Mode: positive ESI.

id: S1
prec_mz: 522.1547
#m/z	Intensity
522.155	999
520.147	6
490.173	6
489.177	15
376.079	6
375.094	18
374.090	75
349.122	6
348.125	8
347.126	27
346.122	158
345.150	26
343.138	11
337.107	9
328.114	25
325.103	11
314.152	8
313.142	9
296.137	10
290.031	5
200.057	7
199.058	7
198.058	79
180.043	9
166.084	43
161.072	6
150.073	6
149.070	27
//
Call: Best ion formula, uncertain: C23H28N3O9S+. (p = 0.70). Observed at 2.5 min.
Annotated peaks: 149.070 C8H9N2O+ | 166.084 C9H12NO2+ | 198.058 C9H12NO2S+ | 296.137 C17H18N3O2+ | 346.122 C17H20N3O3S+ | 522.155 precursor

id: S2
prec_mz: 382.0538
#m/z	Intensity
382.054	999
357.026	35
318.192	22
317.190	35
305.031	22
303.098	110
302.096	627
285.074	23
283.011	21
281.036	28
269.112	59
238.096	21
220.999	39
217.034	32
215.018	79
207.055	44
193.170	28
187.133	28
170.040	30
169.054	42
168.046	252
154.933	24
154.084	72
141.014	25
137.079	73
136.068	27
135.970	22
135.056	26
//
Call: Likely formula C15H15N3O5S2 ([M+H]+, ion C15H16N3O5S2+). (p = 0.78). Observed at 2.2 min.
Structure candidates for C15H15N3O5S2 [M+H]+, most likely first: COc1ccnc(CSc2nc3c(OS(=O)(=O)O)cccc3[nH]2)c1C (in silico): 15% | COc1ccnc(CSc2nc3ccc(OS(=O)(=O)O)cc3[nH]2)c1C (in silico): 4% | not listed: 81%
Annotated peaks: 135.056 C7H7N2O+ | 168.046 C8H10NOS+ | 207.055 C13H7N2O+ | 217.034 C9H13O2S2+ | 220.999 C9H5N2O3S+ | 281.036 C15H9N2O2S+ | 302.096 C15H16N3O2S+ | 382.054 precursor

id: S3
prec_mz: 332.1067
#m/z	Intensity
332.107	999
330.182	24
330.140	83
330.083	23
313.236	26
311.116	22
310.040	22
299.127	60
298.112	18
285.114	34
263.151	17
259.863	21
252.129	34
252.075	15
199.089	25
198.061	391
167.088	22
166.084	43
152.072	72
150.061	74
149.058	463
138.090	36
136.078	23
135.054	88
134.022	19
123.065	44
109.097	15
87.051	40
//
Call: [M+H]+ of C16H17N3O3S, probably COc1c(C)cnc(CS(=O)c2nc3ccc(O)cc3[nH]2)c1C. Observed at 2.3 min.

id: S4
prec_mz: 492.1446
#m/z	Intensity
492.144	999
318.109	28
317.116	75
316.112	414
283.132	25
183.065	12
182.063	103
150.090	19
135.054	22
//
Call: Best ion formula, uncertain: C22H26N3O8S+. (p = 0.70). Observed at 2.3 min.
Structure candidates for C22H25N3O8S [M+H]+, most likely first: COc1c(C)cnc(CSc2nc3ccc(OC4OC(C(=O)O)C(O)C(O)C4O)cc3[nH]2)c1C (in silico): 17% | not listed: 83%
Annotated peaks: 135.054 C7H7N2O+ | 150.090 C9H12NO+ | 182.063 C9H12NOS+ | 492.144 precursor

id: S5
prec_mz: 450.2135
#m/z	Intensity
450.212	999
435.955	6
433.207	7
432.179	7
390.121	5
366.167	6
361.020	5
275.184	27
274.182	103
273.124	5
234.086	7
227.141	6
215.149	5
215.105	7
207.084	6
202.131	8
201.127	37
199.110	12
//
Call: Likely formula C23H31NO8 ([M+H]+, ion C23H32NO8+). (p = 0.80). Observed at 2.2 min.
Structure candidates for C23H31NO8 [M+H]+, most likely first: C[N+]1([O-])CCC23CCCCC2C1Cc1ccc(OC2OC(C(=O)O)C(O)C(O)C2O)cc13 (in silico): 11% | CN1CCC23CCCCC2C1C(O)c1ccc(OC2OC(C(=O)O)C(O)C(O)C2O)cc13: 11% | not listed: 78%
Annotated peaks: 199.110 C14H15O+ | 201.127 C14H17O+ | 207.084 C8H15O6+ | 215.105 C14H15O2+ | 227.141 C16H19O+ | 273.124 C20H17O+ | 274.182 C17H24NO2+ | 366.167 C22H24NO4+ | 450.212 precursor

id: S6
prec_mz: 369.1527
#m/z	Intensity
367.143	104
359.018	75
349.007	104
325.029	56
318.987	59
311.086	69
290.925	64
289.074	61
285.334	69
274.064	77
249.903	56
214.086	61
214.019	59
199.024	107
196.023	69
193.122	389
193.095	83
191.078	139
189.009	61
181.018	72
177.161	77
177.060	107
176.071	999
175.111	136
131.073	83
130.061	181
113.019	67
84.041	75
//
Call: Best ion formula, uncertain: C16H26NaO8+. The call may need more than this one scan. Observed at 2.5 min.

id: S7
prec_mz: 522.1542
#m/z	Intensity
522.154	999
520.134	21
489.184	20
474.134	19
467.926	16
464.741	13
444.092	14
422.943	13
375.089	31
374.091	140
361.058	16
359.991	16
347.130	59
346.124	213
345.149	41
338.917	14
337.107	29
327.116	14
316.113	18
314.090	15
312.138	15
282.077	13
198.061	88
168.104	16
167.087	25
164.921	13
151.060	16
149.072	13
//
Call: Best ion formula, uncertain: C23H28N3O9S+. This scan alone may not settle the call. (p = 0.69). Observed at 2.5 min.
Annotated peaks: 149.072 C8H9N2O+ | 151.060 C5H11O5+ | 198.061 C5H12NO7+ | 314.090 C10H20NO8S+ | 474.134 C22H24N3O7S+ | 522.154 precursor

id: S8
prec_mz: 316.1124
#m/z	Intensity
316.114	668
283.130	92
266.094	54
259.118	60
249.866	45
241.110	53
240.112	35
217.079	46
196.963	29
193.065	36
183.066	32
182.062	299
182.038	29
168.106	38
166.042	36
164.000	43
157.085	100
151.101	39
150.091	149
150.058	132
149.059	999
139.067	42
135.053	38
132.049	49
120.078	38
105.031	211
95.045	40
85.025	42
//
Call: Tentatively 5-O-Desmethyl Omeprazole Sulfide, COc1c(C)cnc(CSc2nc3ccc(O)cc3[nH]2)c1C (C16H17N3O2S, [M+H]+). Class: Benzimidazoles. This scan alone may not settle the call. (p = 0.50). Observed at 2.3 min.
Structure candidates for C16H17N3O2S [M+H]+, most likely first: 5-O-Desmethyl Omeprazole Sulfide, COc1c(C)cnc(CSc2nc3ccc(O)cc3[nH]2)c1C: 50% | not listed: 50%
Annotated peaks: 149.059 C9H9O2+ | 150.058 C5H12NO2S+ | 150.091 C9H12NO+ | 182.062 C9H12NOS+ | 217.079 C12H13N2S+ | 316.114 precursor

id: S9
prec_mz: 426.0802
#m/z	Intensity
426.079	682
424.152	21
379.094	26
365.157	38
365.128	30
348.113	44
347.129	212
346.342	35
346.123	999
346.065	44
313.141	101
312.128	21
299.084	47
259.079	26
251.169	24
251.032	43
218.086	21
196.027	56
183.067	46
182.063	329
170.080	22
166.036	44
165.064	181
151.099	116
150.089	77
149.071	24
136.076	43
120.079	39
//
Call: Likely formula C17H19N3O6S2 ([M+H]+, ion C17H20N3O6S2+). This scan alone may not settle the call. (p = 0.72). Observed at 2.5 min.
Annotated peaks: 136.076 C8H10NO+ | 165.064 C8H9N2O2+ | 166.036 C5H12NOS2+ | 182.063 C9H12NOS+ | 196.027 C5H10NO5S+ | 299.084 C16H15N2O2S+ | 346.065 C16H16N3O2S2+ | 346.123 C17H20N3O3S+ | 426.079 precursor

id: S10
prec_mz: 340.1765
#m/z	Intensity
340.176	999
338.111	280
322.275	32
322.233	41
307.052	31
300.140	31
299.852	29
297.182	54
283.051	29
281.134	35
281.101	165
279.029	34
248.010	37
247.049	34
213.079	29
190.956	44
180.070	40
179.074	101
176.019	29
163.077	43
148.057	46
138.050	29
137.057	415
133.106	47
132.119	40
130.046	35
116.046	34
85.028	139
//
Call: Best ion formula, uncertain: C17H26NO6+. This scan alone may not settle the call. Observed at 2.3 min.

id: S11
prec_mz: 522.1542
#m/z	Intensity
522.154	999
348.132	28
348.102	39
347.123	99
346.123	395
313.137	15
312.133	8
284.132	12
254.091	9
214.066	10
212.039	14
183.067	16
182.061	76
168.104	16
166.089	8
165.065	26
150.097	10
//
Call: Likely formula C23H27N3O9S ([M+H]+, ion C23H28N3O9S+). Class: Organooxygen compounds. (p = 0.74). Observed at 2.3 min.
Annotated peaks: 165.065 C8H9N2O2+ | 522.154 precursor

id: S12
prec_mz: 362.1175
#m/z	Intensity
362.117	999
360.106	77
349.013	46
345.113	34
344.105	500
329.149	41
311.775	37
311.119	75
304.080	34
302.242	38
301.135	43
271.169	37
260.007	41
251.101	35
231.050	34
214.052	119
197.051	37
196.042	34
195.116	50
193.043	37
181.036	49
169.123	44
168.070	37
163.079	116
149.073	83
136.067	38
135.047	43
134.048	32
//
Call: [M+H]+ of C17H19N3O4S, probably 5-hydroxyomeprazole, COc1ccc2nc([S+]([O-])Cc3ncc(CO)c(OC)c3C)[nH]c2c1. Class: Benzimidazoles. This scan alone may not settle the call. (p = 0.72). Observed at 2.5 min.
Structure candidates for C17H19N3O4S [M+H]+, most likely first: 5-hydroxyomeprazole, COc1ccc2nc([S+]([O-])Cc3ncc(CO)c(OC)c3C)[nH]c2c1: 72% | COc1ccc2nc([S+]([O-])Cc3c(C)c(OC)c(C)c[n+]3[O-])[nH]c2c1: 10% | not listed: 18%
Annotated peaks: 135.047 C5H11O2S+ | 149.073 C5H13N2OS+ | 163.079 C7H15O2S+ | 168.070 C5H14NO3S+ | 193.043 C9H9N2OS+ | 196.042 C9H10NO2S+ | 214.052 C9H12NO3S+ from *[S+]([O-])Cc1ncc(CO)c(OC)c1C | 251.101 C12H15N2O4+ | 344.105 C17H18N3O3S+ | 362.117 precursor

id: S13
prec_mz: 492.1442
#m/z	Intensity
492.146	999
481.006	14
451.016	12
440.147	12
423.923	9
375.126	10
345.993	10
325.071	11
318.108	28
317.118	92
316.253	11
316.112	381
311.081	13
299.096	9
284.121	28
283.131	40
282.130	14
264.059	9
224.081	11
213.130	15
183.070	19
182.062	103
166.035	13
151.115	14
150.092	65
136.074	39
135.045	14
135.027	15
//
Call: Best ion formula, uncertain: C22H26N3O8S+. (p = 0.70). Observed at 2.3 min.
Structure candidates for C22H25N3O8S [M+H]+, most likely first: COc1c(C)cnc(CSc2nc3ccc(OC4OC(C(=O)O)C(O)C(O)C4O)cc3[nH]2)c1C (in silico): 17% | not listed: 83%
Annotated peaks: 136.074 C8H10NO+ | 150.092 C9H12NO+ | 182.062 C9H12NOS+ | 183.070 C6H15O4S+ | 213.130 C12H21OS+ | 492.146 precursor

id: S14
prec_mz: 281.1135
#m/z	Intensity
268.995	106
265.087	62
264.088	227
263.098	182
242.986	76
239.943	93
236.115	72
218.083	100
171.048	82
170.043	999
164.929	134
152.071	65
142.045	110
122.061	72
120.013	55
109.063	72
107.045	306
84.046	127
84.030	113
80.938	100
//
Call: Likely formula C13H16N2O5 ([M+H]+, ion C13H17N2O5+). (p = 0.74). Observed at 2.4 min.
Structure candidates for C13H16N2O5 [M+H]+, most likely first: 5-amino-5-oxo-2-[(2-phenoxyacetyl)amino]pentanoic acid, NC(=O)CCC(NC(=O)COc1ccccc1)C(=O)O (in silico): 15% | not listed: 85%
Annotated peaks: 107.045 C2H7N2O3+ | 122.061 C7H8NO+ | 152.071 C8H10NO2+ | 170.043 C7H8NO4+ | 218.083 C12H12NO3+ | 264.088 C13H14NO5+

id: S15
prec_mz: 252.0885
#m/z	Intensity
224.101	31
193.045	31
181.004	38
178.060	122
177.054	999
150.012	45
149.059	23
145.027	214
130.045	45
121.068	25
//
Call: Ion formula C12H14NO5+; adduct and structure open. This scan alone may not settle the call. (p = 0.97). Observed at 2.4 min.
Annotated peaks: 145.027 C9H5O2+ | 177.054 C10H9O3+

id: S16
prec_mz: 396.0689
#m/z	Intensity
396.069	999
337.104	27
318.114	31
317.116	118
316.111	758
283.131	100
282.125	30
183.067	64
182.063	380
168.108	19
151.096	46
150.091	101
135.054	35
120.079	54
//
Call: Likely formula C16H17N3O5S2 ([M+H]+, ion C16H18N3O5S2+). (p = 0.83). Observed at 2.5 min.
Structure candidates for C16H17N3O5S2 [M+H]+, most likely first: COc1c(C)cnc(CSc2nc3ccc(OS(=O)(=O)O)cc3[nH]2)c1C (in silico): 18% | not listed: 82%
Annotated peaks: 120.079 C8H10N+ | 135.054 C7H7N2O+ | 150.091 C9H12NO+ | 182.063 C9H12NOS+ | 316.111 C16H18N3O2S+ | 396.069 precursor

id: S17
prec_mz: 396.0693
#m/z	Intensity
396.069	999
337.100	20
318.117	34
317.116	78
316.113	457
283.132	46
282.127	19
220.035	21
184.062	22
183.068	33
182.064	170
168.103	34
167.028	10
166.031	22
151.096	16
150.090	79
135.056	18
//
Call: Likely formula C16H17N3O5S2 ([M+H]+, ion C16H18N3O5S2+). (p = 0.82). Observed at 2.5 min.
Structure candidates for C16H17N3O5S2 [M+H]+, most likely first: COc1c(C)cnc(CSc2nc3ccc(OS(=O)(=O)O)cc3[nH]2)c1C (in silico): 18% | not listed: 82%
Annotated peaks: 150.090 C9H12NO+ | 166.031 C8H8NOS+ | 168.103 C9H14NO2+ | 182.064 C9H12NOS+ | 220.035 C9H6N3O4+ | 316.113 C16H18N3O2S+ | 396.069 precursor

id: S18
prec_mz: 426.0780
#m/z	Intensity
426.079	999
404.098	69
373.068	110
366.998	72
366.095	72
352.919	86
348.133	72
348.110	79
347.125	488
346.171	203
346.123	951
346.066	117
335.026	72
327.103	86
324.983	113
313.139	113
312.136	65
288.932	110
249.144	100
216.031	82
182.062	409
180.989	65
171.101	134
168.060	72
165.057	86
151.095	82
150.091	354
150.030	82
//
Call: Likely formula C17H19N3O6S2 ([M+H]+, ion C17H20N3O6S2+). This scan alone may not settle the call. (p = 0.75). Observed at 2.5 min.
Annotated peaks: 150.030 C6H4N3O2+ | 150.091 C9H12NO+ | 165.057 C6H13O3S+ | 171.101 C9H15O3+ | 182.062 C9H12NOS+ | 216.031 C8H10NO4S+ | 312.136 C17H18N3O3+ | 324.983 C13H9O6S2+ | 346.066 C16H16N3O2S2+ | 346.123 C17H20N3O3S+ | 347.125 C17H19N2O6+ | 426.079 precursor

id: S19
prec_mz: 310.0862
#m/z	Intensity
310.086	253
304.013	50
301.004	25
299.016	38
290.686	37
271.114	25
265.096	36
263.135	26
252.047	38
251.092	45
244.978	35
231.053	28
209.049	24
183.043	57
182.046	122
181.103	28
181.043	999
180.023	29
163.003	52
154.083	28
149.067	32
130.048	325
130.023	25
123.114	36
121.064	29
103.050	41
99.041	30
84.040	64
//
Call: Losses from the precursor: C5H7NO3 to 181.043. Formula candidates: C13H16N3O4S+ 0.29. Observed at 2.3 min.

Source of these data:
Sample origin: Homo sapiens
MS platform: maXis
Material: urine
Clinical group: healthy
Dataset: DrugMetabolism
